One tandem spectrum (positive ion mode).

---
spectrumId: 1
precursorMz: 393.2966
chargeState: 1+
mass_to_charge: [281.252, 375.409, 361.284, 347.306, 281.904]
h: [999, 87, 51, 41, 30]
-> Tentative composition C22H42NaO4+. This ion alone may not settle the call. Much of the strong signal is not assigned to this ion. RT = 695 s

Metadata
Sample origin: Homo sapiens
MS platform: LTQ Orbitrap Velos (Thermo Scientific)
Preparation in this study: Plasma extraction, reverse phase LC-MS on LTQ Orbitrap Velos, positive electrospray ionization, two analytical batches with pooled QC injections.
Run details: material: maternal plasma
Study: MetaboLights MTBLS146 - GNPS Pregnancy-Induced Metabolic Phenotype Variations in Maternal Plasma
